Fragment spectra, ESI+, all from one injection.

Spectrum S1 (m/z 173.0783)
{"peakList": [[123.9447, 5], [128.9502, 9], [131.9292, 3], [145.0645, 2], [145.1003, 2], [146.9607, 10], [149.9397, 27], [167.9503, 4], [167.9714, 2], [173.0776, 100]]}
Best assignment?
Reads as inorganic or metal-containing ion. (p = 0.80). It comes off at 0.8 min.

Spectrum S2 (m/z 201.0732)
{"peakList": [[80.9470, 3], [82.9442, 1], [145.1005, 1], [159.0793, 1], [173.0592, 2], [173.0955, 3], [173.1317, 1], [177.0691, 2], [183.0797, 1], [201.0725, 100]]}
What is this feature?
No confident match or formula. It comes off at 0.8 min.

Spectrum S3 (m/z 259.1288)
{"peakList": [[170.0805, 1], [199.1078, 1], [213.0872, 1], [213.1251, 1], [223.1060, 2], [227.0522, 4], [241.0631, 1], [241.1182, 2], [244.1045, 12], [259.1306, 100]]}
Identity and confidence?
Mass differences fit H2O to 241.1182, 2 H2O to 223.1060, C2H6O to 213.0872. Fragments with one fitting formula: 170.0805 C8H12NO3+. It comes off at 0.8 min.

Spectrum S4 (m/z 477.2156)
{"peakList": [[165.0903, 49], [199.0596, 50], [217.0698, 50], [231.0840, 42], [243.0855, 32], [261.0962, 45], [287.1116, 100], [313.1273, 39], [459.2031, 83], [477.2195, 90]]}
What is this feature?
Mass differences fit H2O to 459.2031. Tentative formulas, best first: C22H37O9S+ (86% of fragment height). It comes off at 0.9 min.

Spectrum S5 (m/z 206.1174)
{"peakList": [[69.0337, 1, "C4H5O+"], [74.0600, 1, "C3H8NO+"], [118.0857, 5, "C5H12NO2+ (loss of C7H4)"], [146.0604, 1, "C9H8NO+ (loss of C3H8O)"], [147.0642, 1], [174.1116, 1], [178.0864, 1, "C10H12NO2+ (loss of C2H4)"], [188.0716, 1], [188.1061, 1, "C12H14NO+ (loss of H2O)"], [206.1181, 100, "precursor"]]}
What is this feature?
Tentative composition C12H16NO2+. (p = 0.80). It comes off at 0.9 min.

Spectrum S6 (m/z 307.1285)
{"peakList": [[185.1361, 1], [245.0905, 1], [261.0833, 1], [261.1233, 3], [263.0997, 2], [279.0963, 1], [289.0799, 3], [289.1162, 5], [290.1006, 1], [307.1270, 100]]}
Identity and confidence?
Ion formula C15H19N2O5+; adduct and structure open. It comes off at 0.9 min.

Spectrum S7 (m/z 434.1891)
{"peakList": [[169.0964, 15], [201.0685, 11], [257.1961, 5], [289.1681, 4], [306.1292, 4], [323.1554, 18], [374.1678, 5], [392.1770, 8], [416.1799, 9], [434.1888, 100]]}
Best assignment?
Mass differences fit C2H2O to 392.1770, C2H4O2 to 374.1678. Fragments with one fitting formula: 169.0964 C8H13N2O2+. It comes off at 1.0 min.

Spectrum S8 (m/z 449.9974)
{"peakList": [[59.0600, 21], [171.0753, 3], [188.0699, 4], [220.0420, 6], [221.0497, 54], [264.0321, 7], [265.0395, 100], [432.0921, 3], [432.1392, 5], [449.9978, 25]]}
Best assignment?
Fragments with one fitting formula: 59.0600 C2H7N2+. Tentative formulas, best first: C18H13ClN3O5S2+ (77% of fragment height). It comes off at 1.1 min.

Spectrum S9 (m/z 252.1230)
{"peakList": [[111.0441, 1, "C6H7O2+"], [124.0750, 2, "C7H10NO+"], [136.0615, 1], [192.1021, 1, "C11H14NO2+ (loss of C2H4O2)"], [206.0803, 1, "C11H12NO3+ (loss of C2H6O)"], [220.0599, 1], [234.0401, 1], [234.0751, 3], [234.1109, 7, "C13H16NO3+ (loss of H2O)"], [252.1218, 100, "precursor"]]}
What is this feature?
C13H18NO4+; most likely C13H17NO4 as [M+H]+. No structure assigned. (p = 0.89). It comes off at 1.1 min.

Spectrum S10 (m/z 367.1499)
{"peakList": [[144.0803, 19, "C10H10N+"], [188.0700, 23, "C11H10NO2+"], [229.0964, 38, "C13H13N2O2+"], [230.0803, 81, "C13H12NO3+"], [247.1067, 46, "C13H15N2O3+"], [258.1115, 18, "C15H16NO3+"], [332.1113, 39, "C17H18NO6+ (loss of H2O + NH3)"], [349.0999, 24], [350.1216, 19, "C17H20NO7+ (loss of NH3)"], [367.1482, 100, "precursor"]]}
What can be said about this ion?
[M+H]+ of C17H22N2O7; best candidate, uncertain: Tryptophan 2-C-mannoside, NC(Cc1c(C2OC(CO)C(O)C(O)C2O)[nH]c2ccccc12)C(=O)O. (p = 0.60). It comes off at 1.2 min.
Candidates for C17H22N2O7 [M+H]+, with the chance of each: 60% Tryptophan 2-C-mannoside, NC(Cc1c(C2OC(CO)C(O)C(O)C2O)[nH]c2ccccc12)C(=O)O | 10% O=C(O)C1Cc2c([nH]c3ccccc23)C(C(O)C(O)C(O)C(O)CO)N1 | 6% 1-beta-D-Glucopyranosyl-L-tryptophan, NC(Cc1cn(C2OC(CO)C(O)C(O)C2O)c2ccccc12)C(=O)O | 24% something else

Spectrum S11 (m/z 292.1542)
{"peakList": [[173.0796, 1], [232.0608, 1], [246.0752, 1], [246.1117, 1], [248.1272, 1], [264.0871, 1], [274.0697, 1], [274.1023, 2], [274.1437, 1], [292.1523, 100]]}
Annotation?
Tentative composition C16H22NO4+. It comes off at 1.2 min.

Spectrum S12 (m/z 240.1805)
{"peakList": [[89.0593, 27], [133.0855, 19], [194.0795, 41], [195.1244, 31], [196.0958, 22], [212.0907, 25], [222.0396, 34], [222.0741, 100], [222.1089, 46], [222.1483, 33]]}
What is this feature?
Ion formula C10H26NO5+; adduct and structure open. A better scan would help confirm this. It comes off at 1.3 min.

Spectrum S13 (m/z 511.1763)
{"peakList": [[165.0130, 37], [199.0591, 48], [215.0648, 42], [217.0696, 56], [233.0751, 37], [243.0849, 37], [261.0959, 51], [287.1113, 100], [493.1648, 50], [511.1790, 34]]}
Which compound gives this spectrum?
Mass differences fit H2O to 493.1648. Tentative formulas, best first: C19H31N2O14+ (92% of fragment height). If C19H31N2O14+: fragments: 493.1648 C19H29N2O13+, 287.1113 C13H19O7+, 261.0959 C11H17O7+, 243.0849 C11H15O6+, 233.0751 C8H13N2O6+, 217.0696 C9H13O6+, 215.0648 C8H11N2O5+, 199.0591 C9H11O5+, 165.0130 C3H5N2O6+. It comes off at 1.3 min.

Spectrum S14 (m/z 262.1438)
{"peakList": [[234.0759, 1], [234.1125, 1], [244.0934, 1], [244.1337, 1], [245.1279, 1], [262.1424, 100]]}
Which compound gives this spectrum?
Ion formula C15H20NO3+; adduct and structure open. A better scan would help confirm this. It comes off at 1.3 min.

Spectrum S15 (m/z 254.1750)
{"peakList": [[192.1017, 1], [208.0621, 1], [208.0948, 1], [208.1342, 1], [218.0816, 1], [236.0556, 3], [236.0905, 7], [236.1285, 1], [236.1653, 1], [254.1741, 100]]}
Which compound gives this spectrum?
Tentative composition C14H24NO3+. The call may need more than this one scan. It comes off at 1.4 min.

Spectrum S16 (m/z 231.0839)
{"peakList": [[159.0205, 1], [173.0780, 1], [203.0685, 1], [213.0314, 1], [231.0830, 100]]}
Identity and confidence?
Tentative composition C8H16NaO6+. It comes off at 1.4 min.

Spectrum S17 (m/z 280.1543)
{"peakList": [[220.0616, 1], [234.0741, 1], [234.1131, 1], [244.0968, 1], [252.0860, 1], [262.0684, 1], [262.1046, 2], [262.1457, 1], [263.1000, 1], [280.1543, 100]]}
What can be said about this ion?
Tentative composition C15H22NO4+. A better scan would help confirm this. It comes off at 1.4 min.

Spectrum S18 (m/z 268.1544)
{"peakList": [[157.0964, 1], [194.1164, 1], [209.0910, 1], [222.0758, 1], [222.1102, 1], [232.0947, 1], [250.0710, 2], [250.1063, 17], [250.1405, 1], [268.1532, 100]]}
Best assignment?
Tentative composition C14H22NO4+. This ion alone may not settle the call. It comes off at 1.4 min.

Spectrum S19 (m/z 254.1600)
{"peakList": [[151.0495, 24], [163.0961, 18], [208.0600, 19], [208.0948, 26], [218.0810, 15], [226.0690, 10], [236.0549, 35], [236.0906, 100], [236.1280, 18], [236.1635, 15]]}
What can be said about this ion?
Ion formula C10H24NO6+; adduct and structure open. A better scan would help confirm this. It comes off at 1.5 min.

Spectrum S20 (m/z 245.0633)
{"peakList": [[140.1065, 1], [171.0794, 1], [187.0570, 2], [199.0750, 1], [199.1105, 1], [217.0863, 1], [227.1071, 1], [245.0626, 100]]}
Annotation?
Tentative composition C8H14NaO7+. It comes off at 1.5 min.

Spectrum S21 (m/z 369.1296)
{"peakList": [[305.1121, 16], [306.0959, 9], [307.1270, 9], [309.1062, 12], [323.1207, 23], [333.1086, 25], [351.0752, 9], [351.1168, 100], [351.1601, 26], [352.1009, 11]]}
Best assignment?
Mass differences fit NH3 to 352.1009, H2O to 351.1168, CH2O2 + H2O to 305.1121. Tentative formulas, best first: C16H21N2O8+ (67% of fragment height). Top candidate: [M+H]+ of C16H20N2O8. If C16H21N2O8+: main product ions: 352.1009 C16H18NO8+, 351.1168 C16H19N2O7+, 309.1062 C14H17N2O6+, 307.1270 C15H19N2O5+, 306.0959 C15H16NO6+, 305.1121 C15H17N2O5+. It comes off at 1.5 min.

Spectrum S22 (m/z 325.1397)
{"peakList": [[168.0651, 2, "C8H10NO3+"], [261.1220, 2, "C14H17N2O3+ (loss of CH2O2 + H2O)"], [279.0983, 6], [279.1321, 4, "C14H19N2O4+ (loss of CH2O2)"], [289.0818, 2], [289.1169, 4, "C15H17N2O4+ (loss of 2 H2O)"], [307.0912, 10], [307.1279, 22, "C15H19N2O5+ (loss of H2O)"], [308.1116, 4, "C15H18NO6+ (loss of NH3)"], [325.1389, 100, "precursor"]]}
What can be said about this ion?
C15H21N2O6+; most likely C15H20N2O6 as [M+H]+. No structure assigned. (p = 0.78). It comes off at 1.5 min.

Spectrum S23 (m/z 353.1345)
{"peakList": [[193.1254, 7], [289.1182, 5], [291.1288, 5], [307.0904, 7, "C14H15N2O6+ (loss of C2H6O)"], [307.1278, 12, "C15H19N2O5+ (loss of CH2O2)"], [317.1107, 9], [335.0852, 11], [335.1219, 32, "C16H19N2O6+ (loss of H2O)"], [335.1595, 5], [353.1324, 100, "precursor"]]}
Identity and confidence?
Tentative composition C16H21N2O7+. A better scan would help confirm this. (p = 0.83). It comes off at 1.6 min.

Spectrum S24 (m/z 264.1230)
{"peakList": [[85.0281, 1, "C4H5O2+"], [218.0793, 2, "C12H12NO3+ (loss of C2H6O)"], [218.1182, 1], [222.1132, 1], [236.0912, 1, "C12H14NO4+ (loss of C2H4)"], [246.0734, 2], [246.1109, 8, "C14H16NO3+ (loss of H2O)"], [246.1494, 1], [247.0348, 1], [264.1216, 100, "precursor"]]}
Identity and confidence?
Tentative composition C14H18NO4+. This ion alone may not settle the call. (p = 0.84). It comes off at 1.6 min.

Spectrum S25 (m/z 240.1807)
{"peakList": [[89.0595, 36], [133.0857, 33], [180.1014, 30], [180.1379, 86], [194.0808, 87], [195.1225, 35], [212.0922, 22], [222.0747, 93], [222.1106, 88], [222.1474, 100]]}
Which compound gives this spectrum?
Ion formula C10H26NO5+; adduct and structure open. A better scan would help confirm this. It comes off at 1.7 min.

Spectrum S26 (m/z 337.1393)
{"peakList": [[275.1378, 2, "C15H19N2O3+ (loss of CH2O3)"], [291.0963, 3, "C14H15N2O5+ (loss of C2H6O)"], [291.1292, 3], [301.1162, 2, "C16H17N2O4+ (loss of 2 H2O)"], [305.1133, 2], [309.1086, 1], [319.0906, 6], [319.1276, 18, "C16H19N2O5+ (loss of H2O)"], [320.1113, 2, "C16H18NO6+ (loss of NH3)"], [337.1385, 100, "precursor"]]}
Annotation?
Tentative composition C16H21N2O6+. (p = 0.85). It comes off at 1.7 min.

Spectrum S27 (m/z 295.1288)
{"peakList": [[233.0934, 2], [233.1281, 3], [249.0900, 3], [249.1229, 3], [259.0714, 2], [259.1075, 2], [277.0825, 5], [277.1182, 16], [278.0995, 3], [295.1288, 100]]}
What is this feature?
Ion formula C14H19N2O5+; adduct and structure open. It comes off at 1.7 min.

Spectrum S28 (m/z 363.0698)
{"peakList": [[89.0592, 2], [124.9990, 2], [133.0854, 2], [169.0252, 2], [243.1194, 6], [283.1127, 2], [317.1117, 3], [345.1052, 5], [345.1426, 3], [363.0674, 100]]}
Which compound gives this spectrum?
Mass differences fit SO3 to 283.1127. Fragments with one fitting formula: 133.0854 C6H13O3+, 89.0592 C4H9O2+. It comes off at 1.8 min.

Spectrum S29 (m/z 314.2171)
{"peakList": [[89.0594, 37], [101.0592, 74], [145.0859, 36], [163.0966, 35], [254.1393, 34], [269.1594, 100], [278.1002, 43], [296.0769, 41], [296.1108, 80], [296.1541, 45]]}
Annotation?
C13H32NO7+; most likely C13H28O7 as [M+NH4]+. No structure assigned. It comes off at 1.8 min.

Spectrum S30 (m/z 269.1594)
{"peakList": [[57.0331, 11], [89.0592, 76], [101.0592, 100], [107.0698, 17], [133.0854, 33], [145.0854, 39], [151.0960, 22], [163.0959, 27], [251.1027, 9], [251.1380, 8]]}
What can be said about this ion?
Tentative formulas, best first: C11H25O7+ (79% of fragment height). Top candidate: [M+H]+ of C11H24O7. If C11H25O7+: fragment formulas: 163.0959 C7H15O4+, 151.0960 C6H15O4+, 145.0854 C7H13O3+, 133.0854 C6H13O3+, 107.0698 C4H11O3+, 101.0592 C5H9O2+, 89.0592 C4H9O2+, 57.0331 C3H5O+. It comes off at 1.8 min.

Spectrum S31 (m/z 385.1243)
{"peakList": [[286.1479, 2], [287.1461, 4, "C12H24NaO6+ (loss of H3PO4)"], [305.1560, 72, "C12H26NaO7+ (loss of HPO3)"], [323.0851, 2], [339.1185, 2], [349.1013, 2], [349.1400, 1], [367.1117, 43, "C12H25NaO9P+ (loss of H2O)"], [367.1496, 3], [385.1212, 100, "precursor"]]}
What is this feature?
Likely hexaethylene glycol monophosphate, O=P(O)(O)OCCOCCOCCOCCOCCOCCO (C12H27O10P, [M+Na]+). Likely class: Organic phosphoric acids and derivatives. (p = 0.73). It comes off at 1.9 min.
Candidates for C12H27O10P [M+Na]+, with the chance of each: 73% hexaethylene glycol monophosphate, O=P(O)(O)OCCOCCOCCOCCOCCOCCO | 27% something else

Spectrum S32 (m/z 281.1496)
{"peakList": [[193.1333, 2, "C11H17N2O+ (loss of C3H4O3)"], [207.1132, 2], [219.1489, 1, "C13H19N2O+ (loss of CH2O3)"], [235.1104, 1], [235.1442, 1], [237.1230, 3, "C12H17N2O3+ (loss of C2H4O)"], [245.1280, 2, "C14H17N2O2+ (loss of 2 H2O)"], [263.1025, 4], [263.1383, 11, "C14H19N2O3+ (loss of H2O)"], [281.1488, 100, "precursor"]]}
Which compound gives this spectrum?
Ion formula C14H21N2O4+; adduct and structure open. A better scan would help confirm this. (p = 0.95). It comes off at 1.9 min.

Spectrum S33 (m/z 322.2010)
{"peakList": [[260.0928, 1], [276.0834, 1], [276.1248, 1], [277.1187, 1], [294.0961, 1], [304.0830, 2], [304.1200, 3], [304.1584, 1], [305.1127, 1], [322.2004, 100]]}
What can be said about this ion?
Tentative composition C18H28NO4+. The call may need more than this one scan. It comes off at 1.9 min.

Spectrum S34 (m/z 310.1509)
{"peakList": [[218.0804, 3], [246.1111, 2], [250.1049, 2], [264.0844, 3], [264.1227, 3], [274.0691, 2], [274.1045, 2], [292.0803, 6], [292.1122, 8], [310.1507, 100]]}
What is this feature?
Reads as metal adduct ion. (p = 0.55). It comes off at 1.9 min.

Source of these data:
Source given for the study: environmental samples
Instrument: LTQ Orbitrap Elite
Preparation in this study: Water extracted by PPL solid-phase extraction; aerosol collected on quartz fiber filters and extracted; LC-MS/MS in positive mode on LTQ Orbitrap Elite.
Latitude and longitude as deposited: 32.58 N, 117.13 W
Extract: PPL solid-phase extraction
Method: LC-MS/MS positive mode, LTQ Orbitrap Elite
Setting: surf zone
Material: seawater or river water
Site: Imperial Beach
Dataset: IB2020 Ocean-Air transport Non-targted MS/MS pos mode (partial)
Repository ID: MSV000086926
